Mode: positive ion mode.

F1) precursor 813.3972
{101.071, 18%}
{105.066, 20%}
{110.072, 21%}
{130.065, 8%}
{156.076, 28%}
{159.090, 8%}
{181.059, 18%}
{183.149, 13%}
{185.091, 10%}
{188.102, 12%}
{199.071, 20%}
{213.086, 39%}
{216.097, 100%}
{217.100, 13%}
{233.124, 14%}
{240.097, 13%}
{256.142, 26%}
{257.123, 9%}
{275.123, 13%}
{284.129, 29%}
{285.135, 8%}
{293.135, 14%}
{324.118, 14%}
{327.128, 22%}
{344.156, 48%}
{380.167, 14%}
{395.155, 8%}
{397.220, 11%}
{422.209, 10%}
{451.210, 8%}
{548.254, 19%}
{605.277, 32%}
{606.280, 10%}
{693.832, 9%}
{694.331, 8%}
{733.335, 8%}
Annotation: Fragments with one fitting formula: 130.065 C9H8N+, 101.071 C4H9N2O+. Formula: undetermined. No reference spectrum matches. Eluted at 4.8 min.

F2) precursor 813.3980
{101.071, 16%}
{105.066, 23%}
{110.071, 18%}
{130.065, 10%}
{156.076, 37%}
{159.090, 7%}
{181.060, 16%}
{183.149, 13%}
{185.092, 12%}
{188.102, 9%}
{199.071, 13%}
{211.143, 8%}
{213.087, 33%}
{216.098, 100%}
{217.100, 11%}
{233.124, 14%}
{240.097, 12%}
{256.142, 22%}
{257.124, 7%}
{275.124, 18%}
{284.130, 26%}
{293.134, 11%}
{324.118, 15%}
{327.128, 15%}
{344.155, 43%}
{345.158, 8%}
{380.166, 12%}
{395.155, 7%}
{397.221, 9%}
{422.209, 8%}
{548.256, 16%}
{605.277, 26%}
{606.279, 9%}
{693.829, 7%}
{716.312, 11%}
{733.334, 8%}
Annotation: Fragments with one fitting formula: 130.065 C9H8N+, 101.071 C4H9N2O+. Formula: undetermined. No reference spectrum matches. Eluted at 4.8 min.

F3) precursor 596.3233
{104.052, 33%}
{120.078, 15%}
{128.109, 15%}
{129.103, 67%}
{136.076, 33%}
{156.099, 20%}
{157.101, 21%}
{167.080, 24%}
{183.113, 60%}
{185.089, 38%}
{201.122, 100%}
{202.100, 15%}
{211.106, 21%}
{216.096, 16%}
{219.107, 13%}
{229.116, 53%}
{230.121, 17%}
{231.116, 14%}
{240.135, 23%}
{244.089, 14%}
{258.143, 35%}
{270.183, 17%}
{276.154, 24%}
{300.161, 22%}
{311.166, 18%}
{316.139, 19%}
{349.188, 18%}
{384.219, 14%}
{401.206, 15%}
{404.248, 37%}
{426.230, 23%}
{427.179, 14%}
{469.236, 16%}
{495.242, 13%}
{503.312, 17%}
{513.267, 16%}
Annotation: Fragments with one fitting formula: 157.101 C12H13+. Formula: undetermined. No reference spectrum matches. Eluted at 5.0 min.

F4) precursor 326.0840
{81.930, 6%}
{124.076, 5%}
{140.015, 5%}
{142.049, 7%}
{142.887, 5%}
{164.030, 6%}
{171.099, 7%}
{175.111, 6%}
{184.066, 5%}
{187.063, 5%}
{189.021, 5%} <C10H6ClN2+>
{205.048, 6%}
{208.055, 7%} <C14H7FN+>
{209.061, 24%}
{215.084, 6%} <C17H11+>
{223.076, 10%}
{225.090, 7%}
{227.096, 5%} <C14H12FN2+ loss of C4H2ClN>
{244.031, 30%} <C14H8ClFN+ loss of C4H6N2>
{245.033, 7%}
{249.080, 15%} <C16H10FN2+ loss of C2H4ClN>
{250.085, 11%}
{258.041, 6%}
{266.060, 6%}
{283.150, 6%}
{284.050, 6%}
{285.055, 22%}
{287.058, 6%}
{290.109, 23%} <C18H13FN3+ loss of HCl>
{291.116, 100%}
{291.235, 7%}
{292.120, 24%}
{293.866, 5%}
{309.060, 6%} <C18H11ClFN2+ loss of NH3>
{311.053, 7%}
{326.084, 88%} <C18H14ClFN3+ precursor>
Annotation: Tentatively Midazolam, Cc1ncc2n1-c1ccc(Cl)cc1C(c1ccccc1F)=NC2 (C18H13ClFN3, [M+H]+). This scan alone may not settle the call. Confidence 0.54. Eluted at 5.1 min.
Structure candidates for C18H13ClFN3 [M+H]+, most likely first: Midazolam, Cc1ncc2n1-c1ccc(Cl)cc1C(c1ccccc1F)=NC2 (0.54); something else (0.46)

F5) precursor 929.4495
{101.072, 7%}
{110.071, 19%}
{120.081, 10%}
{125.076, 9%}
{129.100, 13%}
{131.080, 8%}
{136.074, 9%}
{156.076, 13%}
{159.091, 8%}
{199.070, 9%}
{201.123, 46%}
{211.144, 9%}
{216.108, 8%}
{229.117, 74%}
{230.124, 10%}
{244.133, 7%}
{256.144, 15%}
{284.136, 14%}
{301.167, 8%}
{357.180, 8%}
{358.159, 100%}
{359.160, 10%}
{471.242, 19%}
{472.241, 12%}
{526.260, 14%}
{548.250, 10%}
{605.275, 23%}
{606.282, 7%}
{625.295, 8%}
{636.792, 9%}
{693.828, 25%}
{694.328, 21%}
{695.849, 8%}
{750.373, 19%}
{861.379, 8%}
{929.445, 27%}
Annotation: Fragments with one fitting formula: 131.080 C5H11N2O2+, 120.081 C8H10N+, 101.072 C4H9N2O+. Formula: undetermined. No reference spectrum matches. Eluted at 5.1 min.

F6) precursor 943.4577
{104.052, 6%} <C4H10NS+>
{120.081, 11%} <C8H10N+>
{129.103, 10%}
{171.112, 12%} <C8H15N2O2+>
{199.107, 21%}
{203.105, 8%}
{221.112, 8%}
{251.121, 25%}
{279.115, 45%}
{280.120, 6%}
{300.155, 6%}
{318.167, 100%}
{319.169, 15%}
{330.178, 20%}
{331.184, 8%}
{346.174, 8%}
{348.136, 14%}
{348.187, 7%}
{353.170, 6%}
{366.149, 7%}
{382.176, 6%}
{392.198, 23%}
{461.221, 28%}
{465.233, 19%}
{466.234, 9%}
{479.229, 21%}
{495.202, 25%}
{552.261, 12%}
{580.296, 8%}
{581.291, 8%}
{582.291, 7%}
{598.305, 14%}
{608.286, 21%}
{626.300, 18%}
{627.307, 7%}
{943.454, 17%} <C45H67N8O12S+ precursor>
Annotation: Best ion formula, uncertain: C45H67N8O12S+. Confidence 0.62. Eluted at 5.2 min.

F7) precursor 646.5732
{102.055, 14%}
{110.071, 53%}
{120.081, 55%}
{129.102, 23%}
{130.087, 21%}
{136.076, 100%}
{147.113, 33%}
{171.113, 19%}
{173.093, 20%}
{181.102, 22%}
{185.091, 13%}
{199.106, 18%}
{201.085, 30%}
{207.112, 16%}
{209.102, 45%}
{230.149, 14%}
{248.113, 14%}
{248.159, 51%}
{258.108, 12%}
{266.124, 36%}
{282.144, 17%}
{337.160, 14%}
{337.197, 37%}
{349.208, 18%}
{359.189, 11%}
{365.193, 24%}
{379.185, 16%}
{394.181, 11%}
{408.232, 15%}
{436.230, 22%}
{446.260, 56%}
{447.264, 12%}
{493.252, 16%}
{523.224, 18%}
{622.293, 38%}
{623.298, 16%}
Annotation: Fragments with one fitting formula: 130.087 C6H12NO2+, 120.081 C8H10N+, 102.055 C4H8NO2+. Formula: undetermined. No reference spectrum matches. Eluted at 5.5 min.

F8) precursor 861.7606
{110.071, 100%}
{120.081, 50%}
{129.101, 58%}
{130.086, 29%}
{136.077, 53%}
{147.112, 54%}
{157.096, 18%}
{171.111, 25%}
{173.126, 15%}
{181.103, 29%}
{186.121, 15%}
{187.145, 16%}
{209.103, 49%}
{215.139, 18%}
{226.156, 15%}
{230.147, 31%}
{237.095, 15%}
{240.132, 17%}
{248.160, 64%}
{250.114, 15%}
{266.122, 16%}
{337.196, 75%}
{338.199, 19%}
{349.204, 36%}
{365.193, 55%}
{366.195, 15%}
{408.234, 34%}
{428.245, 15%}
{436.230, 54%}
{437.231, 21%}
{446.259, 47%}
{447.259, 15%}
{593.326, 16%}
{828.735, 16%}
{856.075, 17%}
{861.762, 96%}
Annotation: Fragments with one fitting formula: 147.112 C6H15N2O2+, 120.081 C8H10N+. Formula: undetermined. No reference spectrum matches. Eluted at 5.5 min.

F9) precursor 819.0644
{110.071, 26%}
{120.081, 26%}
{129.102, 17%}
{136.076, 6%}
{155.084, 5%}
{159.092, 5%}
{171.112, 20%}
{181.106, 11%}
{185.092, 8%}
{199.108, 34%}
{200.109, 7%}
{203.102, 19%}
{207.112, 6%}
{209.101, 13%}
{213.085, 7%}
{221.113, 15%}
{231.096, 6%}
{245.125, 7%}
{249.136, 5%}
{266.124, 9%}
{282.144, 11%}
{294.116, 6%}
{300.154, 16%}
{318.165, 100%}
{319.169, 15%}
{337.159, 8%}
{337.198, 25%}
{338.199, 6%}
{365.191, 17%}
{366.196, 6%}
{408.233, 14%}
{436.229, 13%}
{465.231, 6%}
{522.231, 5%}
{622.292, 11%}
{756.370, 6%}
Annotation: Fragments with one fitting formula: 136.076 C8H10NO+, 120.081 C8H10N+. Formula: undetermined. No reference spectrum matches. Eluted at 5.8 min.

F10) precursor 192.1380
{71.878, 8%}
{78.050, 6%}
{78.069, 7%}
{91.055, 22%} <C7H7+>
{92.062, 5%}
{97.988, 9%}
{107.925, 5%}
{107.956, 8%}
{109.059, 8%}
{118.061, 7%}
{118.923, 8%}
{119.048, 100%} <C8H7O+ loss of C4H11N>
{120.052, 24%}
{126.965, 6%}
{135.046, 14%}
{136.084, 7%}
{136.927, 9%}
{145.103, 7%}
{149.960, 9%}
{151.126, 9%}
{159.037, 6%}
{170.058, 7%}
{173.036, 7%}
{192.135, 22%}
Annotation: Ion formula C12H18NO+; adduct and structure open. This scan alone may not settle the call. Confidence 0.98. Eluted at 6.0 min.

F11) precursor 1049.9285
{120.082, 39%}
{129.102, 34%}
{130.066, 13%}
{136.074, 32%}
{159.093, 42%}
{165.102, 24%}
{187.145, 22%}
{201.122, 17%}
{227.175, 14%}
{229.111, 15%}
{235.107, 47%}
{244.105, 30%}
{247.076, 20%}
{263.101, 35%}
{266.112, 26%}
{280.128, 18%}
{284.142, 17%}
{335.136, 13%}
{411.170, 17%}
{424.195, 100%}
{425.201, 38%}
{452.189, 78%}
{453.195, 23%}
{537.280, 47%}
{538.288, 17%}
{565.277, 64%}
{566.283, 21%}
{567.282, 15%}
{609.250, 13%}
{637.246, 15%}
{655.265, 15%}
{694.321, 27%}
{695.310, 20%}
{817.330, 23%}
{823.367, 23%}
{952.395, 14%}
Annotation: Fragments with one fitting formula: 130.066 C9H8N+. Formula: undetermined. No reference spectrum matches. Eluted at 6.5 min.

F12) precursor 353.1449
{91.055, 6%}
{107.005, 3%} <C6H4P+>
{108.012, 6%}
{183.035, 9%} <C12H8P+>
{184.042, 4%}
{185.051, 12%} <C12H10P+>
{186.054, 1%}
{261.082, 12%} <C18H14P+ loss of C7H8>
{262.089, 53%}
{263.092, 10%}
{294.079, 4%}
{353.145, 100%} <C25H22P+ precursor>
Annotation: Tentatively Benzyltriphenylphosphonium, c1ccc(C[P+](c2ccccc2)(c2ccccc2)c2ccccc2)cc1 (C25H22P, [M]+). Class: Benzene and substituted derivatives. Confidence 0.61. Eluted at 6.6 min.
Structure candidates for C25H22P [M]+, most likely first: Benzyltriphenylphosphonium, c1ccc(C[P+](c2ccccc2)(c2ccccc2)c2ccccc2)cc1 (0.61); something else (0.39)

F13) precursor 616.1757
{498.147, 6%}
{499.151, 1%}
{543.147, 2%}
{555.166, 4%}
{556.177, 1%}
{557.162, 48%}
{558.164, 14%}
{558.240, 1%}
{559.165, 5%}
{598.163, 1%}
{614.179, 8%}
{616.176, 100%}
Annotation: Tentative formulas, best first: C28H30N3O13+ 0.25. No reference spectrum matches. Eluted at 7.3 min.

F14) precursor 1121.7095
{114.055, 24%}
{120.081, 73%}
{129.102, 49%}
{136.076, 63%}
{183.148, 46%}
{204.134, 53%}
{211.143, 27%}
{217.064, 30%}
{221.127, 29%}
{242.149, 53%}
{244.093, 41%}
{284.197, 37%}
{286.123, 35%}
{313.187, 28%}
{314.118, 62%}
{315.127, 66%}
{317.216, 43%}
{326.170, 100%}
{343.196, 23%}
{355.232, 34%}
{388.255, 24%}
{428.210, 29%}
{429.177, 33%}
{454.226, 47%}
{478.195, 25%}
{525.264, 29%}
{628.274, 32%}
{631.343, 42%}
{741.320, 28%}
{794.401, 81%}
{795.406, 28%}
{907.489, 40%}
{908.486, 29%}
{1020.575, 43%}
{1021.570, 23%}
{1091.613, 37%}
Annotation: Fragments with one fitting formula: 136.076 C8H10NO+, 120.081 C8H10N+, 114.055 C5H8NO2+. Formula: undetermined. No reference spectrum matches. Eluted at 7.4 min.

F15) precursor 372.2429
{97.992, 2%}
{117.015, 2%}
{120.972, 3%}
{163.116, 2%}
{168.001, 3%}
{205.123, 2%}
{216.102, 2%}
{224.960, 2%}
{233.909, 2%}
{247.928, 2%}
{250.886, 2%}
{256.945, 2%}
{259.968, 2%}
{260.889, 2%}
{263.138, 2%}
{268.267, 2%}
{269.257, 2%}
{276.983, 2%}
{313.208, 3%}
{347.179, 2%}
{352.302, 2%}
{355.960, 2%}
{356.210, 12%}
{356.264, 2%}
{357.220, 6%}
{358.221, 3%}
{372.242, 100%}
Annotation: Best ion formula, uncertain: C25H30N3+. Eluted at 7.9 min.

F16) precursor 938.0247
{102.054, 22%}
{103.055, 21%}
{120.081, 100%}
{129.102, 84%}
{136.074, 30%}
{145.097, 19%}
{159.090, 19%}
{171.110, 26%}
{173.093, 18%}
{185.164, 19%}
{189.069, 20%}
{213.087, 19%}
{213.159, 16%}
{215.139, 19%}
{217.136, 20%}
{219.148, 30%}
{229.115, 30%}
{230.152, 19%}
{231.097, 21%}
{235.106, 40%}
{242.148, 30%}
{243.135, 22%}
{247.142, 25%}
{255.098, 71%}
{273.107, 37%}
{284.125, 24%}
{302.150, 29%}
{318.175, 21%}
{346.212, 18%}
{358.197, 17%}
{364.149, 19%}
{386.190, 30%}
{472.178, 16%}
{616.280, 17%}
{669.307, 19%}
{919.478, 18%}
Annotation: Fragments with one fitting formula: 120.081 C8H10N+, 103.055 C8H7+, 102.054 C4H8NO2+. Formula: undetermined. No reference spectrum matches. Eluted at 7.9 min.

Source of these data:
Sample origin: Homo sapiens
Mass spectrometer: maXis
Preparation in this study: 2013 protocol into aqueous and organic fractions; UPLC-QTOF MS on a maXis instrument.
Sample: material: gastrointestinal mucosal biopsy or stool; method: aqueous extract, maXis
Project: Human dataset
